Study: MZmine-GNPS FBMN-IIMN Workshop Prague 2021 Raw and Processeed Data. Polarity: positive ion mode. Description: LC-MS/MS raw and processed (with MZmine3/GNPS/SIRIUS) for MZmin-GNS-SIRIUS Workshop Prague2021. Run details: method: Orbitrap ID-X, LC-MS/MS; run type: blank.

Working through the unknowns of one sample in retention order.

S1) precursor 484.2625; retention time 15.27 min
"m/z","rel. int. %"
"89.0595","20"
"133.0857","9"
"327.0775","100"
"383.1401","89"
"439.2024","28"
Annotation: Mass differences fit C2H7N to 439.2024. Candidate ion formulas, none certain: C28H39NO4P+ (89% of fragment height).

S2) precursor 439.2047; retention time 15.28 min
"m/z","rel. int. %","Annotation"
"89.0592","29",""
"90.0626","6",""
"133.0855","11",""
"233.1535","16",""
"327.0777","100","C18H16O4P+"
"383.1407","15","C22H24O4P+ (loss of C4H8)"
Annotation: Ion C26H32O4P+, likely [M+H]+ of C26H31O4P; structure open. Confidence 0.84.
Chance of each structure for C26H31O4P [M+H]+: 0.29 bis(2-tert-butylphenyl) phenyl phosphate, CC(C)(C)c1ccccc1OP(=O)(Oc1ccccc1)Oc1ccccc1C(C)(C)C | 0.21 2,6-ditert-butyl-4-diphenoxyphosphorylphenol, CC(C)(C)c1cc(P(=O)(Oc2ccccc2)Oc2ccccc2)cc(C(C)(C)C)c1O | 0.08 bis(4-tert-butylphenyl) phenyl phosphate, CC(C)(C)c1ccc(OP(=O)(Oc2ccccc2)Oc2ccc(C(C)(C)C)cc2)cc1 | 0.06 (2,4-ditert-butylphenyl) diphenyl phosphate, CC(C)(C)c1ccc(OP(=O)(Oc2ccccc2)Oc2ccccc2)c(C(C)(C)C)c1 | 0.36 something else

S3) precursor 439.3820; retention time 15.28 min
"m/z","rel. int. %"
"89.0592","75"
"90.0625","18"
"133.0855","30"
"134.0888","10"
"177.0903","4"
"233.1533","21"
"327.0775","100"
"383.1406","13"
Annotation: Not annotated.

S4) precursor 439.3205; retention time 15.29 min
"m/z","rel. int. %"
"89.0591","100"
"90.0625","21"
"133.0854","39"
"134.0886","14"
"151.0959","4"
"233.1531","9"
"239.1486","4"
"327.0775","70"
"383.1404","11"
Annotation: Unknown.

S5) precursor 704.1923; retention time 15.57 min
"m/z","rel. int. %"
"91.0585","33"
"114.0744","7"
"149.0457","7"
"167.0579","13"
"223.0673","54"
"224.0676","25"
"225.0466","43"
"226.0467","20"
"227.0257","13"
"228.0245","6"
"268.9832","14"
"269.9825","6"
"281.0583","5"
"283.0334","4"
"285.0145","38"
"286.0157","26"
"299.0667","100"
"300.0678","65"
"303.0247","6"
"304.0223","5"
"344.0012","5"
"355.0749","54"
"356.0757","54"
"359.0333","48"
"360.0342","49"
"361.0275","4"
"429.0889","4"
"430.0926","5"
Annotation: Reads as siloxane background ion. Confidence 0.95.

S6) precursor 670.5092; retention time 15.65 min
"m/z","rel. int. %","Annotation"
"89.0592","13","C4H9O2+"
"95.0849","6","C7H11+"
"133.0853","8","C6H13O3+"
"283.2633","100","C18H35O2+"
"284.2672","8",""
"285.2693","5",""
"312.2999","6",""
"313.3013","6",""
"457.1909","5",""
"513.2564","6",""
Annotation: [M+NH4]+ of C34H68O11; a weak lead is CCCCCCCCCCCCCCCC(=O)OCCOCCOCCOCCOCCOCCOCCOCCOCCO or something close to it. Class: Fatty Acyls. Confidence 0.68.
Chance of each structure for C34H68O11 [M+NH4]+: 0.68 CCCCCCCCCCCCCCCC(=O)OCCOCCOCCOCCOCCOCCOCCOCCOCCO | 0.32 something else

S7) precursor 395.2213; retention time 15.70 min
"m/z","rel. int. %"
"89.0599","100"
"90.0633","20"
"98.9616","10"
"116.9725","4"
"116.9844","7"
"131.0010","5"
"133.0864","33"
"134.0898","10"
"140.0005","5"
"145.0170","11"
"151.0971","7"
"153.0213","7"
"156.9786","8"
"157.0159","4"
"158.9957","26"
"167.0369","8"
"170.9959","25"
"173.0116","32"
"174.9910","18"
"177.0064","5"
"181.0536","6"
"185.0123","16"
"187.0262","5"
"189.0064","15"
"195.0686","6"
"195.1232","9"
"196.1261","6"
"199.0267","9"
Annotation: Not annotated.

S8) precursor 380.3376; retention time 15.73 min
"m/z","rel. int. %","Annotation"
"89.0592","100",""
"133.0855","28",""
"151.0961","8","C6H15O4+"
"195.1222","12","C8H19O5+"
Annotation: [M+NH4]+ of C20H42O5; probably 3,6,9,12-Tetraoxatetracosan-1-ol, CCCCCCCCCCCCOCCOCCOCCOCCO or a near isomer. Class: Organooxygen compounds. Confidence 0.82.
Chance of each structure for C20H42O5 [M+NH4]+: 0.34 3,6,9,12-Tetraoxatetracosan-1-ol, CCCCCCCCCCCCOCCOCCOCCOCCO | 0.09 2-[2-[2-(2-dodecan-2-yloxyethoxy)ethoxy]ethoxy]ethanol, CCCCCCCCCCC(C)OCCOCCOCCOCCO | 0.06 2-[2-[2-(2-dodecan-3-yloxyethoxy)ethoxy]ethoxy]ethanol, CCCCCCCCCC(CC)OCCOCCOCCOCCO | 0.51 something else
